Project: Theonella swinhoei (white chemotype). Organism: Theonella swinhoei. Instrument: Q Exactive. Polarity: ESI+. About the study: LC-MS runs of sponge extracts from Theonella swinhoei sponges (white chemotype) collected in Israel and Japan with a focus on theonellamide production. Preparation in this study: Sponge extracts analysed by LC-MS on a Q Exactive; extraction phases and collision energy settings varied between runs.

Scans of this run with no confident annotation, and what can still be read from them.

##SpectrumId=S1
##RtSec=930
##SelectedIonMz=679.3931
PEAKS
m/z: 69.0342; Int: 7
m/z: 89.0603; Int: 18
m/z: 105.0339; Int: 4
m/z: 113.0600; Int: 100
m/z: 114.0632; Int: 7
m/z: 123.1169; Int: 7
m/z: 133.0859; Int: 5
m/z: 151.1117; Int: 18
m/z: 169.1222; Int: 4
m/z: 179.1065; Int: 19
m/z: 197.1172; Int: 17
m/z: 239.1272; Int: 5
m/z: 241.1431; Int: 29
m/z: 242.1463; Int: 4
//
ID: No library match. Formula: undetermined. Fragments with one fitting formula: 123.1169 C9H15+, 113.0600 C6H9O2+, 89.0603 C4H9O2+. Often a marker: 89.0603 (polyethylene glycol unit); isomers are possible.

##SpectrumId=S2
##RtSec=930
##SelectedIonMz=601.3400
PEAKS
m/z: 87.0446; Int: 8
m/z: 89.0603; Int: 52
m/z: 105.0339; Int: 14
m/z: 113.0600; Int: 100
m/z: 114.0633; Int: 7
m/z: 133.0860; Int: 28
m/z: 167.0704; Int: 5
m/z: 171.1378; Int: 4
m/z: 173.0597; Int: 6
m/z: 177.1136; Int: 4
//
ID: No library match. Formula: undetermined. Fragments with one fitting formula: 113.0600 C6H9O2+, 89.0603 C4H9O2+, 87.0446 C4H7O2+. Often a marker: 89.0603 (polyethylene glycol unit); isomers are possible.

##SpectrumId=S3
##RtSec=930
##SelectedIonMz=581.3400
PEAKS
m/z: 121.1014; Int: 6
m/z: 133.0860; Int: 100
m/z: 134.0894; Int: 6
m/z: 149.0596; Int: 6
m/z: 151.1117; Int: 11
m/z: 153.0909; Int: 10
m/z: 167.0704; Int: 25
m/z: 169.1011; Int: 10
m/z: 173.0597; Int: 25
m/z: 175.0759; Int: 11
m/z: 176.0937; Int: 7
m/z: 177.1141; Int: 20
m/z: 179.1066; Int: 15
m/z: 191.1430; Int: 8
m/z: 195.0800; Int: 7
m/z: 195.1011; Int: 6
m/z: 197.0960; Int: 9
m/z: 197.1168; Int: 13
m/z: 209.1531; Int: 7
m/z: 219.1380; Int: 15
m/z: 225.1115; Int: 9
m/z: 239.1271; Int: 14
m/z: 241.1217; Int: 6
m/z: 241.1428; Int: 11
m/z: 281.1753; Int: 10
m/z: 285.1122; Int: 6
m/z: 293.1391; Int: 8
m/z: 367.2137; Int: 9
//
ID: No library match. Formula: undetermined. Fragments with one fitting formula: 121.1014 C9H13+.

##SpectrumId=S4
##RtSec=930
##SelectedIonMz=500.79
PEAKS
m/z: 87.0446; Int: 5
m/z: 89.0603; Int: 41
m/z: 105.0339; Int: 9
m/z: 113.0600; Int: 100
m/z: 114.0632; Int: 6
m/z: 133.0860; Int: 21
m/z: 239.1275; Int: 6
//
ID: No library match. Formula: undetermined. Fragments with one fitting formula: 113.0600 C6H9O2+, 89.0603 C4H9O2+, 87.0446 C4H7O2+. Often a marker: 89.0603 (polyethylene glycol unit); isomers are possible.

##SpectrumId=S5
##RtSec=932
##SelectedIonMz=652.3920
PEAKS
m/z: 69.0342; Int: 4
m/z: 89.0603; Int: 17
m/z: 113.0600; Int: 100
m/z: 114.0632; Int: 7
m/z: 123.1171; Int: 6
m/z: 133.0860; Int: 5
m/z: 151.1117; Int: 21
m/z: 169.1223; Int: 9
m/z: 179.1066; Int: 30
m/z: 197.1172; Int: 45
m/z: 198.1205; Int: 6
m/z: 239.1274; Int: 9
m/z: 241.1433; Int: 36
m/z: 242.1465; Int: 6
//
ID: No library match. Formula: undetermined. Fragments with one fitting formula: 123.1171 C9H15+, 113.0600 C6H9O2+, 89.0603 C4H9O2+. Often a marker: 89.0603 (polyethylene glycol unit); isomers are possible.

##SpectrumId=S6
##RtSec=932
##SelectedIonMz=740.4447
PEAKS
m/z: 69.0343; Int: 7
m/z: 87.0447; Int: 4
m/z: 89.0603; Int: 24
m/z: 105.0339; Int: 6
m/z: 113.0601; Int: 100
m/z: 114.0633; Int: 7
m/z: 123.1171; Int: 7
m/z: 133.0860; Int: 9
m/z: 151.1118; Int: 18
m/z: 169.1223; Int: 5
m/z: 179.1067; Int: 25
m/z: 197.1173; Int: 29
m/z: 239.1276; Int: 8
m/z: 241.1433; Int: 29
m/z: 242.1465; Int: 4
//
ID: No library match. Formula: undetermined. Fragments with one fitting formula: 123.1171 C9H15+, 113.0601 C6H9O2+, 89.0603 C4H9O2+. Often a marker: 89.0603 (polyethylene glycol unit); isomers are possible.

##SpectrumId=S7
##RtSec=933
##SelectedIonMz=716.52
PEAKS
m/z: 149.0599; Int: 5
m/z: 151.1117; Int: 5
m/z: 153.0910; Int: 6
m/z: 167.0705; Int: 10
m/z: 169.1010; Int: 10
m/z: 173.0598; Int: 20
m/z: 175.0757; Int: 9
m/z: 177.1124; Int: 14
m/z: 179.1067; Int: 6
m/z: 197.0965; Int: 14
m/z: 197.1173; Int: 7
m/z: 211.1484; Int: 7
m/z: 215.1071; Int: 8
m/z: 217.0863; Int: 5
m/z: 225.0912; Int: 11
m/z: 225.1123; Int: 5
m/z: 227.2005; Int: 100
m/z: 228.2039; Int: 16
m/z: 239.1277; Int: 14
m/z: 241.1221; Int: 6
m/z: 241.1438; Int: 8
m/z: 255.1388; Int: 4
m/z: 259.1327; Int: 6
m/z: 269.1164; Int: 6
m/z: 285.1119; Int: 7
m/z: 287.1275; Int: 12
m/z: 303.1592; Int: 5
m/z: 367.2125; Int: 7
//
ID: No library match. Formula: undetermined.

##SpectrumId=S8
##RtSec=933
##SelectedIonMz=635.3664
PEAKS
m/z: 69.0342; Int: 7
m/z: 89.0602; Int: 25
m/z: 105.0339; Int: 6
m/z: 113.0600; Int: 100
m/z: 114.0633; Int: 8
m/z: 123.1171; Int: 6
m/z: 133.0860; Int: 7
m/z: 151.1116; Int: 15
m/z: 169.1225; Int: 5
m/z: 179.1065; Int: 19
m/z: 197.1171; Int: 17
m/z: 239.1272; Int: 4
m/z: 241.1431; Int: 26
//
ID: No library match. Formula: undetermined. Fragments with one fitting formula: 113.0600 C6H9O2+, 89.0602 C4H9O2+, 69.0342 C4H5O+. Often a marker: 89.0602 (polyethylene glycol unit); isomers are possible.

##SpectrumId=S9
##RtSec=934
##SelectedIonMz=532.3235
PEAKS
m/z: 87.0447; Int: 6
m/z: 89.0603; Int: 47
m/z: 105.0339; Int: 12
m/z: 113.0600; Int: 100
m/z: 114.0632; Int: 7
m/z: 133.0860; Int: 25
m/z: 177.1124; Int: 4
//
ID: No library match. Formula: undetermined. Fragments with one fitting formula: 113.0600 C6H9O2+, 89.0603 C4H9O2+, 87.0447 C4H7O2+. Often a marker: 89.0603 (polyethylene glycol unit); isomers are possible.

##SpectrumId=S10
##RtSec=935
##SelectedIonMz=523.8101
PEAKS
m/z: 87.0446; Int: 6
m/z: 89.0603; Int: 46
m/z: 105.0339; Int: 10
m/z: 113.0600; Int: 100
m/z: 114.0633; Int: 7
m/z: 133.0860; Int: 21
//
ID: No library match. Formula: undetermined. Fragments with one fitting formula: 113.0600 C6H9O2+, 89.0603 C4H9O2+, 87.0446 C4H7O2+. Often a marker: 89.0603 (polyethylene glycol unit); isomers are possible.

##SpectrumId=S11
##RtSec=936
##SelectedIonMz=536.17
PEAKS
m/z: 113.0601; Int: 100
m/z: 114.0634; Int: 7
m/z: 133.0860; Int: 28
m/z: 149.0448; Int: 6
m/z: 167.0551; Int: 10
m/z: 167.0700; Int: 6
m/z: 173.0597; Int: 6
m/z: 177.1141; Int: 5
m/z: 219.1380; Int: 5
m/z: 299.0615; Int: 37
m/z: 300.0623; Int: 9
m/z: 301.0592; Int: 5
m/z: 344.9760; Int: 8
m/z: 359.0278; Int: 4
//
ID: Likely siloxane background ion.

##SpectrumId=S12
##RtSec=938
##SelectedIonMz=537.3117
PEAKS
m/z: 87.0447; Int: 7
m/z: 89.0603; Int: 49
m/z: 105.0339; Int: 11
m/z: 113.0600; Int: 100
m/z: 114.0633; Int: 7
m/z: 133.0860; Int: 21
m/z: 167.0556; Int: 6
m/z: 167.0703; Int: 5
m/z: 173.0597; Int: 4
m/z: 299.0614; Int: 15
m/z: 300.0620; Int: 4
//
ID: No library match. Formula: undetermined. Fragments with one fitting formula: 113.0600 C6H9O2+, 89.0603 C4H9O2+, 87.0447 C4H7O2+. Often a marker: 89.0603 (polyethylene glycol unit); isomers are possible.

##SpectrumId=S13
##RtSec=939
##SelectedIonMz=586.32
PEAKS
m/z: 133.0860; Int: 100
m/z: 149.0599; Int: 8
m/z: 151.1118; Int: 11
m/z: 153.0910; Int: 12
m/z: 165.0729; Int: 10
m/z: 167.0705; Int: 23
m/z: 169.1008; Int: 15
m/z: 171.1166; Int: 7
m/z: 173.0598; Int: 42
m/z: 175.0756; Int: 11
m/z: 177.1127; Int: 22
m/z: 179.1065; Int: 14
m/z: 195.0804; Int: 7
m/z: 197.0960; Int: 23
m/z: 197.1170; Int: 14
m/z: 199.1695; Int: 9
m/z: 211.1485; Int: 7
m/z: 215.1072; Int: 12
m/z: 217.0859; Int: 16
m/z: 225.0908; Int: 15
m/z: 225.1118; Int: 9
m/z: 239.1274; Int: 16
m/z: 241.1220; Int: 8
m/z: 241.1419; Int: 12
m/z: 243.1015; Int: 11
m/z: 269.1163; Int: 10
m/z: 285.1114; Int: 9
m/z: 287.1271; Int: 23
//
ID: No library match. Formula: undetermined.

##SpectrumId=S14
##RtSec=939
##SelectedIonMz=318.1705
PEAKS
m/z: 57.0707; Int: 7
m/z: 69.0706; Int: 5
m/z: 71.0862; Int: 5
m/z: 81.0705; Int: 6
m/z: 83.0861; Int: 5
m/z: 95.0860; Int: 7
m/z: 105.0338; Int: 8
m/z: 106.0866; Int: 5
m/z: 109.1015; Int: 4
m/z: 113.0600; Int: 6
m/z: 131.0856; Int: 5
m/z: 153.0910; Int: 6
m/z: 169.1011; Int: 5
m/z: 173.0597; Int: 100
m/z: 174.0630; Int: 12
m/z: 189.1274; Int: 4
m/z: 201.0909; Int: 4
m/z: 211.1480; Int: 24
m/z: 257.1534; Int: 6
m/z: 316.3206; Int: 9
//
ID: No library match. Formula: undetermined. Fragments with one fitting formula: 95.0860 C7H11+, 81.0705 C6H9+, 57.0707 C4H9+.

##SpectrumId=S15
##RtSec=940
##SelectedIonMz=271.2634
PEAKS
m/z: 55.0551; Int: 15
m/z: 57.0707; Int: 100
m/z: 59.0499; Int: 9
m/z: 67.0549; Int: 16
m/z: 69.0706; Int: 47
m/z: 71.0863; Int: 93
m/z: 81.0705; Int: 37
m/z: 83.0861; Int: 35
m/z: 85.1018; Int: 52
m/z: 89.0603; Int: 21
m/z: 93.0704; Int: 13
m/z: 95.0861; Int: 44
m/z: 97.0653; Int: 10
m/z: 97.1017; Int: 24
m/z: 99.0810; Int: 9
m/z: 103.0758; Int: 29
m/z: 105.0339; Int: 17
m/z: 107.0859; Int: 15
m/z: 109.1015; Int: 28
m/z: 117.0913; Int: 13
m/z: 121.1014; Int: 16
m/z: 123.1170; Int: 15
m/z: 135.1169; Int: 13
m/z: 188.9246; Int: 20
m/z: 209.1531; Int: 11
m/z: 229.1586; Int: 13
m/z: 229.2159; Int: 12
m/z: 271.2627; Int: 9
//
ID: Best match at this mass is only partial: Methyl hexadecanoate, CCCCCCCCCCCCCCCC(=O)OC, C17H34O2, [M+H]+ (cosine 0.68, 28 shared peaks). Formula: undetermined. Fragments with one fitting formula: 85.1018 C6H13+, 71.0863 C5H11+, 57.0707 C4H9+.

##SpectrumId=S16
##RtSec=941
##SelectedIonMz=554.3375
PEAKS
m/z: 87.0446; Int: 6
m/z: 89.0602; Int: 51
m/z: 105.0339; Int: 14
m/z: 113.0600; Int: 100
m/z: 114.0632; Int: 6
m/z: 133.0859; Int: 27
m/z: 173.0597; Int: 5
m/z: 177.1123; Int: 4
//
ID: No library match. Formula: undetermined. Fragments with one fitting formula: 113.0600 C6H9O2+, 89.0602 C4H9O2+, 87.0446 C4H7O2+. Often a marker: 89.0602 (polyethylene glycol unit); isomers are possible.

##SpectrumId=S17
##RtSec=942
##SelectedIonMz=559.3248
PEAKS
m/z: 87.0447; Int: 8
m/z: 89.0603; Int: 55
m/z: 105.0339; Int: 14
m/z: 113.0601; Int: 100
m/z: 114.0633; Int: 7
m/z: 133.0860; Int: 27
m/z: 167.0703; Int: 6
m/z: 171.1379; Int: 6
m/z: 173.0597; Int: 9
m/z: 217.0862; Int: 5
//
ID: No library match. Formula: undetermined. Fragments with one fitting formula: 113.0601 C6H9O2+, 89.0603 C4H9O2+, 87.0447 C4H7O2+. Often a marker: 89.0603 (polyethylene glycol unit); isomers are possible.

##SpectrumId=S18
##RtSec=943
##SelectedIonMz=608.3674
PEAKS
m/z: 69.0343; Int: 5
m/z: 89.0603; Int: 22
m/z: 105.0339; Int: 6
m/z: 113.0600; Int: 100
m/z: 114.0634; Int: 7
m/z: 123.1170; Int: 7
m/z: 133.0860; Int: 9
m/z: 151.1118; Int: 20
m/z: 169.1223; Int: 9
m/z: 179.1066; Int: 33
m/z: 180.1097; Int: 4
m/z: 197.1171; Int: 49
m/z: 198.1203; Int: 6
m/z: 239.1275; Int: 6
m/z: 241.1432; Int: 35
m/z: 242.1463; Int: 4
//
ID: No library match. Formula: undetermined. Fragments with one fitting formula: 123.1170 C9H15+, 113.0600 C6H9O2+, 89.0603 C4H9O2+. Often a marker: 89.0603 (polyethylene glycol unit); isomers are possible.

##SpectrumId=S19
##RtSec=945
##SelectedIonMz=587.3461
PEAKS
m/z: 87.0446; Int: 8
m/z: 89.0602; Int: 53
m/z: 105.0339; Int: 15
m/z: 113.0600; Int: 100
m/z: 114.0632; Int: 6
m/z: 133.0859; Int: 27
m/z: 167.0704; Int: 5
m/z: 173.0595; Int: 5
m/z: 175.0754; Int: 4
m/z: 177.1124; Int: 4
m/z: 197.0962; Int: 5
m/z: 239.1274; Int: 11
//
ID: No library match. Formula: undetermined. Fragments with one fitting formula: 113.0600 C6H9O2+, 89.0602 C4H9O2+, 87.0446 C4H7O2+. Often a marker: 89.0602 (polyethylene glycol unit); isomers are possible.
